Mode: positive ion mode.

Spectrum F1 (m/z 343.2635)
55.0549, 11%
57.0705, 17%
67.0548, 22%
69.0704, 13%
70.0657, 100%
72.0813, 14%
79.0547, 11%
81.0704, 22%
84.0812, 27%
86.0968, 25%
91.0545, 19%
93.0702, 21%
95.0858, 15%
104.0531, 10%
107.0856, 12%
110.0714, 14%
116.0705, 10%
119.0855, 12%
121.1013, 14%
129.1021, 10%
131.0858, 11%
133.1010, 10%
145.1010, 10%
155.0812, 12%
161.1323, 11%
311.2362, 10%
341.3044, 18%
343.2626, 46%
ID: By mass alone: 161.1323 C12H17+, 145.1010 C11H13+, 133.1010 C10H13+, 131.0858 C10H11+, 121.1013 C9H13+, 119.0855 C9H11+, 116.0705 C5H10NO2+, 110.0714 C5H8N3+, 107.0856 C8H11+, 95.0858 C7H11+, 93.0702 C7H9+, 91.0545 C7H7+, 86.0968 C5H12N+, 84.0812 C5H10N+, 81.0704 C6H9+, 79.0547 C6H7+, 72.0813 C4H10N+, 70.0657 C4H8N+, 69.0704 C5H9+, 67.0548 C5H7+, 57.0705 C4H9+, 55.0549 C4H7+. Possible markers: 91.0545 (benzyl or tropylium), 86.0968 (leucine or isoleucine immonium), 84.0812 (lysine or pipecolate immonium). Retention 1.6 min.

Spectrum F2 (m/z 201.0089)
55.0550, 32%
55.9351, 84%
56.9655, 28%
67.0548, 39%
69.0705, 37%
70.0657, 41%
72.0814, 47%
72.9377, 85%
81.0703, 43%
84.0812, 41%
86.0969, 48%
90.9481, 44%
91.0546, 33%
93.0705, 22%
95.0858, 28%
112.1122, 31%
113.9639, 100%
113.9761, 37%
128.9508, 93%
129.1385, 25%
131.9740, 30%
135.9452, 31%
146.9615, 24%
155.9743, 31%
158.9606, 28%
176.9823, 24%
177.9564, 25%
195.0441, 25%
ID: Likely iron adduct ion: FeC7H10N2Na+. (p = 0.94). Retention 1.6 min.

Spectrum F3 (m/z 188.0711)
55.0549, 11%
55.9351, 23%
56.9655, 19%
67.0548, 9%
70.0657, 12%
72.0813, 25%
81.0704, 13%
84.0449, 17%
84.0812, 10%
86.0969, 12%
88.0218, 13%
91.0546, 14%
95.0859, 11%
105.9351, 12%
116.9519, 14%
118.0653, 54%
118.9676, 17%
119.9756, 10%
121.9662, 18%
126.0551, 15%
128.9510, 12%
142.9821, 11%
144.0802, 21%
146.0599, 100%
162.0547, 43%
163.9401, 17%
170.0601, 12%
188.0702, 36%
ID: Ion formula C11H10NO2+; adduct and structure open. A better scan would help confirm this. Retention 1.6 min.

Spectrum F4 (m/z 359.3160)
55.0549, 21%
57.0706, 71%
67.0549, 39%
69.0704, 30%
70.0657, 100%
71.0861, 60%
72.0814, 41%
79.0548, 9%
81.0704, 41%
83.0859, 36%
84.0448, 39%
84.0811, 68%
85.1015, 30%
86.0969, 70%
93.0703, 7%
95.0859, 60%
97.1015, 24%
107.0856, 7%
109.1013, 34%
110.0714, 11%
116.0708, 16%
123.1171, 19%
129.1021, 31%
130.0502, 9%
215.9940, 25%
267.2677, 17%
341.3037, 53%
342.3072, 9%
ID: By mass alone: 130.0502 C5H8NO3+, 123.1171 C9H15+, 116.0708 C5H10NO2+, 110.0714 C5H8N3+, 109.1013 C8H13+, 107.0856 C8H11+, 97.1015 C7H13+, 95.0859 C7H11+, 93.0703 C7H9+, 86.0969 C5H12N+, 85.1015 C6H13+, 84.0811 C5H10N+, 84.0448 C4H6NO+, 83.0859 C6H11+, 81.0704 C6H9+, 79.0548 C6H7+, 72.0814 C4H10N+, 71.0861 C5H11+, 70.0657 C4H8N+, 69.0704 C5H9+, 67.0549 C5H7+, 57.0706 C4H9+, 55.0549 C4H7+. Possible markers: 86.0969 (leucine or isoleucine immonium), 84.0811 (lysine or pipecolate immonium), 84.0448 (glutamate or glutamine fragment). Retention 1.6 min.

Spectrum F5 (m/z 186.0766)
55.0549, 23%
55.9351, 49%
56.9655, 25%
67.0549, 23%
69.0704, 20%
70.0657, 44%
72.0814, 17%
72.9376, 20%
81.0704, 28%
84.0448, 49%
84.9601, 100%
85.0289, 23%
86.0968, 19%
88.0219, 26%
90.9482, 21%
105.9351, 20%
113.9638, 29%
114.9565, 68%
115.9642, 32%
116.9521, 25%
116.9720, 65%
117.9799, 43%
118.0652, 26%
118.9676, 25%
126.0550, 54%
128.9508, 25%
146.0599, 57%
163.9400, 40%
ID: Tentative composition C8H12NO4+. A better scan would help confirm this. Some main peaks are unassigned, so the spectrum may be mixed. Retention 1.7 min.

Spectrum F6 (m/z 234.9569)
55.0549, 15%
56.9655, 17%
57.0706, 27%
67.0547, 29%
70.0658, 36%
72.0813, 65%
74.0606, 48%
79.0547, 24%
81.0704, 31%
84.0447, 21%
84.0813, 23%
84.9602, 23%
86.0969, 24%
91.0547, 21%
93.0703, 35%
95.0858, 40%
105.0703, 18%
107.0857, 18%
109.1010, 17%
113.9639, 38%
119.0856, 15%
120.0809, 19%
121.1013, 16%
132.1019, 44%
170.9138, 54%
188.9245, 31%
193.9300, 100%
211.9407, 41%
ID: Likely inorganic or metal-containing ion. A better scan would help confirm this. (p = 0.78). Retention 1.7 min.

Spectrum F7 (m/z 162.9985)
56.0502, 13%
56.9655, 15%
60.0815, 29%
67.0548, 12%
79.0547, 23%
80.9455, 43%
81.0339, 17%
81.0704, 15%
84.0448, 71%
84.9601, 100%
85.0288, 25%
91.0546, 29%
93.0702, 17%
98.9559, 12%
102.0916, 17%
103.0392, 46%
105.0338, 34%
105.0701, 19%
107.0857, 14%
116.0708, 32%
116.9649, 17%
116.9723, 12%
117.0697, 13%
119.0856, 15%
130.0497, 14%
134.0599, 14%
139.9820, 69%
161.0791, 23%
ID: Likely inorganic or metal-containing ion. A better scan would help confirm this. (p = 0.78). Retention 1.7 min.

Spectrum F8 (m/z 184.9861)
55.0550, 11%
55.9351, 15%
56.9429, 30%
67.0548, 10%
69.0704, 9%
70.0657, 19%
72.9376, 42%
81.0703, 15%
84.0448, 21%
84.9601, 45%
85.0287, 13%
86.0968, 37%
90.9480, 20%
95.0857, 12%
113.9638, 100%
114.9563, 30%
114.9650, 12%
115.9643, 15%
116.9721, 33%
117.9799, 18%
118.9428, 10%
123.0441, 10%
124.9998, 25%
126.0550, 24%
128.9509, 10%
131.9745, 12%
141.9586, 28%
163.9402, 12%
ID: Likely inorganic or metal-containing ion. (p = 0.80). Retention 1.7 min.

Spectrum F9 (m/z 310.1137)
55.0550, 21% = C4H7+
56.0501, 14% = C3H6N+
57.0705, 14% = C4H9+
60.0450, 13% = C2H6NO+
67.0548, 23% = C5H7+
69.0704, 25% = C5H9+
70.0657, 100% = C4H8N+
72.0814, 25% = C4H10N+
79.0547, 11% = C6H7+
81.0704, 25% = C6H9+
83.0860, 13% = C6H11+
84.0448, 49% = C4H6NO+
84.0812, 79% = C5H10N+
86.0969, 36% = C5H12N+
93.0701, 13% = C7H9+
95.0859, 27% = C7H11+
97.1016, 10% = C7H13+
102.0552, 12% = C4H8NO2+
109.1014, 14% = C8H13+
110.0715, 12%
120.0443, 12% = C7H6NO+
120.0810, 11% = C8H10N+
121.0284, 21% = C7H5O2+
129.1024, 41%
130.0498, 12% = C5H8NO3+
140.0702, 10% = C7H10NO2+
167.0337, 13% = C8H7O4+
274.0907, 18%
ID: [M+H]+ of C11H19NO9; best candidate, uncertain: N-acetylneuraminate, CC(=O)NC1C(O)CC(O)(C(=O)O)OC1C(O)C(O)CO. (p = 0.67). Retention 1.7 min.
Possible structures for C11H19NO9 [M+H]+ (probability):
- 0.67 N-acetylneuraminate, CC(=O)NC1C(O)CC(O)(C(=O)O)OC1C(O)C(O)CO
- 0.09 Aceneuramic acid, CC(=O)NC(C(O)CC(=O)C(=O)O)C(O)C(O)C(O)CO
- 0.24 not listed

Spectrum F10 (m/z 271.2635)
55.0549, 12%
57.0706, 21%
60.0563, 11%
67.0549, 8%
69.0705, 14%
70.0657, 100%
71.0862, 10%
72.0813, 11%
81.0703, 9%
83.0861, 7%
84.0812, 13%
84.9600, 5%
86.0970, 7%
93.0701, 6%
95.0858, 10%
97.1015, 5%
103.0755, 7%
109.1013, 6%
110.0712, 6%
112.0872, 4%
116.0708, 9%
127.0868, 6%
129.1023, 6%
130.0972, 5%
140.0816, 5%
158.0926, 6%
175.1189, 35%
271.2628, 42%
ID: By mass alone: 97.1015 C7H13+, 83.0861 C6H11+, 71.0862 C5H11+, 70.0657 C4H8N+, 69.0705 C5H9+, 67.0549 C5H7+, 57.0706 C4H9+, 55.0549 C4H7+. Possible markers: 70.0657 (proline immonium). Retention 1.7 min.

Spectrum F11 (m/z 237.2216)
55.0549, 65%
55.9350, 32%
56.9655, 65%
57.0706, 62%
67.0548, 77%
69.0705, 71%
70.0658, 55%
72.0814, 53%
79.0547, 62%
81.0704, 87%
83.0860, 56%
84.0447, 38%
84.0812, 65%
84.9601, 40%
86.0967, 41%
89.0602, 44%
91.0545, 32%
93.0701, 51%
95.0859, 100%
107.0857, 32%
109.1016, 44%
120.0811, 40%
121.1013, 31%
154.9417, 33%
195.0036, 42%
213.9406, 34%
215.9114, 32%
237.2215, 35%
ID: By mass alone: 121.1013 C9H13+, 109.1016 C8H13+, 107.0857 C8H11+, 95.0859 C7H11+, 93.0701 C7H9+, 83.0860 C6H11+, 81.0704 C6H9+, 79.0547 C6H7+, 69.0705 C5H9+, 67.0548 C5H7+, 57.0706 C4H9+, 55.0549 C4H7+. Retention 1.7 min.

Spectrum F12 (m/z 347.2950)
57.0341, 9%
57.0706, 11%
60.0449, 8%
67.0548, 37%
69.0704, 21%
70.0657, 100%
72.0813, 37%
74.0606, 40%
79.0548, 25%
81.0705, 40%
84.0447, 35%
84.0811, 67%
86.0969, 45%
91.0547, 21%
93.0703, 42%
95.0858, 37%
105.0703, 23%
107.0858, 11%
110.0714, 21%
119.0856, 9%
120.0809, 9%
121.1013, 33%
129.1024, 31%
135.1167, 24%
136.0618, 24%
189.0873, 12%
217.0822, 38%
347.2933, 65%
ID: By mass alone: 135.1167 C10H15+, 121.1013 C9H13+, 120.0809 C8H10N+, 119.0856 C9H11+, 110.0714 C5H8N3+, 107.0858 C8H11+, 105.0703 C8H9+, 95.0858 C7H11+, 93.0703 C7H9+, 91.0547 C7H7+, 86.0969 C5H12N+, 84.0811 C5H10N+, 84.0447 C4H6NO+, 81.0705 C6H9+, 79.0548 C6H7+, 74.0606 C3H8NO+, 72.0813 C4H10N+, 70.0657 C4H8N+, 69.0704 C5H9+, 67.0548 C5H7+, 60.0449 C2H6NO+, 57.0706 C4H9+, 57.0341 C3H5O+. Possible markers: 110.0714 (histidine immonium), 91.0547 (benzyl or tropylium), 86.0969 (leucine or isoleucine immonium). Retention 1.8 min.

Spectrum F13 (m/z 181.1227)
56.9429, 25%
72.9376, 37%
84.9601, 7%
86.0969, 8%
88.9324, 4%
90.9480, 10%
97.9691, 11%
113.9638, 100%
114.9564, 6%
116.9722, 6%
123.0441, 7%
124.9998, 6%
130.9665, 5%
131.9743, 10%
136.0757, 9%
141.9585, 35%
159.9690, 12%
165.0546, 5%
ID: Tentative composition C11H17O2+. The call may need more than this one scan. Some main peaks are unassigned, so the spectrum may be mixed. Retention 1.8 min.

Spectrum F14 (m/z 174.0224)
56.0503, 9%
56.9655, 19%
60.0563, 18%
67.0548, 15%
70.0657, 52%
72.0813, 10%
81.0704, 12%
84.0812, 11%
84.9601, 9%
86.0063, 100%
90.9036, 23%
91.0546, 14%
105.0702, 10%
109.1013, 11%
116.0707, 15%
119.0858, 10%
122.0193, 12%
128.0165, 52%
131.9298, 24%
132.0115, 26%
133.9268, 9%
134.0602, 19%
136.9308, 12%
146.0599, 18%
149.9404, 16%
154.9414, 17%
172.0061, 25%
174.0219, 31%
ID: Tentative composition C6H8NO3S+. A better scan would help confirm this. Retention 1.8 min.

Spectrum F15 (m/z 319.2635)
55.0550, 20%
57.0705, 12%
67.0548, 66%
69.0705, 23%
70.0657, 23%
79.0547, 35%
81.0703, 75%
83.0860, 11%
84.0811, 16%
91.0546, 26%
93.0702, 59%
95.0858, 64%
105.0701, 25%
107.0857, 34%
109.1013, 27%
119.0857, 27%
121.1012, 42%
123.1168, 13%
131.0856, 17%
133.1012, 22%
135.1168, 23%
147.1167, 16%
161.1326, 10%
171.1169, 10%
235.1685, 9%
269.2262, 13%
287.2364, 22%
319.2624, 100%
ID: By mass alone: 161.1326 C12H17+, 147.1167 C11H15+, 135.1168 C10H15+, 133.1012 C10H13+, 131.0856 C10H11+, 123.1168 C9H15+, 121.1012 C9H13+, 119.0857 C9H11+, 109.1013 C8H13+, 107.0857 C8H11+, 105.0701 C8H9+, 95.0858 C7H11+, 93.0702 C7H9+, 91.0546 C7H7+, 84.0811 C5H10N+, 83.0860 C6H11+, 81.0703 C6H9+, 79.0547 C6H7+, 70.0657 C4H8N+, 69.0705 C5H9+, 67.0548 C5H7+, 57.0705 C4H9+, 55.0550 C4H7+. Possible markers: 91.0546 (benzyl or tropylium), 84.0811 (lysine or pipecolate immonium), 70.0657 (proline immonium). Retention 1.8 min.

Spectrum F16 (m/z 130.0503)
69.0704, 5%
82.0656, 13%
84.0448, 100% = C4H6NO+ loss of CH2O2
84.0812, 17%
85.0481, 5%
86.0968, 79%
90.0553, 17%
128.0705, 5%
130.0499, 14% = C5H8NO3+ (precursor)
ID: [M+H]+ of C5H7NO3; probably Pyroglutamic acid, O=C1CCC(C(=O)O)N1 or a near isomer. (p = 0.78). Retention 1.8 min.
Possible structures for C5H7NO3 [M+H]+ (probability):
- 0.39 Pyroglutamic acid, O=C1CCC(C(=O)O)N1
- 0.03 4-hydroxy-2,3-dihydro-1H-pyrrole-2-carboxylic acid, O=C(O)C1CC(O)=CN1
- 0.58 not listed

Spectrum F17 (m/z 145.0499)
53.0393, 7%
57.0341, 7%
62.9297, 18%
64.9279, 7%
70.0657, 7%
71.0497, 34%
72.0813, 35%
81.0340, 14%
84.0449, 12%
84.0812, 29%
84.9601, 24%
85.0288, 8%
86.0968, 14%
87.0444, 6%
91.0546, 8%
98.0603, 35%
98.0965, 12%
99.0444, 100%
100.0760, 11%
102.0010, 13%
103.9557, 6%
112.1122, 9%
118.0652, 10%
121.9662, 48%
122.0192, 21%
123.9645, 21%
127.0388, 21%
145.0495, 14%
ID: Neutral losses: H2O to 127.0388, CH2O2 to 99.0444, CH2O2 + H2O to 81.0340, C2H2O3 to 71.0497. By mass alone: 99.0444 C5H7O2+, 91.0546 C7H7+, 87.0444 C4H7O2+, 85.0288 C4H5O2+, 84.0449 C4H6NO+, 81.0340 C5H5O+, 71.0497 C4H7O+, 57.0341 C3H5O+, 53.0393 C4H5+. Retention 1.8 min.

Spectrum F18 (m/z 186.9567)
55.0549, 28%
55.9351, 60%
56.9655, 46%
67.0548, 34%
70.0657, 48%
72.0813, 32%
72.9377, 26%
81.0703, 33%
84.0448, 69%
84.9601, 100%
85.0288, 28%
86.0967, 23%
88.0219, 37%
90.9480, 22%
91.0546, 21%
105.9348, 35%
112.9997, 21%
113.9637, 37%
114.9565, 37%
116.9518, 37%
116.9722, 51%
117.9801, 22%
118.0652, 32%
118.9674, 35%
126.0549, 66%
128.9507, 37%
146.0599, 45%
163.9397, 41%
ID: Likely inorganic or metal-containing ion. A better scan would help confirm this. (p = 0.78). Retention 1.8 min.

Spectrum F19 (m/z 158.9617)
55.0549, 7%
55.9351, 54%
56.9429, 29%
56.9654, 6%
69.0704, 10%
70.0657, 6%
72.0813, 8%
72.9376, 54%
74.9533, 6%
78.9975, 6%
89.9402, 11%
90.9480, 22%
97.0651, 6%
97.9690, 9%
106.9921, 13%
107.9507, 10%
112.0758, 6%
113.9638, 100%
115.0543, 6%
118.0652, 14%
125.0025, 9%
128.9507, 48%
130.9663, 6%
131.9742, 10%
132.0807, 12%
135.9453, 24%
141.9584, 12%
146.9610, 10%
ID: Likely inorganic or metal-containing ion. (p = 0.80). Retention 1.8 min.

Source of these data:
Sample origin: Mus musculus
Instrument: Q Exactive Plus
Preparation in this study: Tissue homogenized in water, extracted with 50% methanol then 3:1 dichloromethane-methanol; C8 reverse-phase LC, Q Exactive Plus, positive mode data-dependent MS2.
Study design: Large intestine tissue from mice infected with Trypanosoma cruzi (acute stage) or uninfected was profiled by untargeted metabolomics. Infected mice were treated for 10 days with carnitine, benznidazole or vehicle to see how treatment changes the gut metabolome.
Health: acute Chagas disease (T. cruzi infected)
Material: large intestine tissue
Treatment: vehicle
Intestine segment position: C
Time: 10 days of treatment
Title: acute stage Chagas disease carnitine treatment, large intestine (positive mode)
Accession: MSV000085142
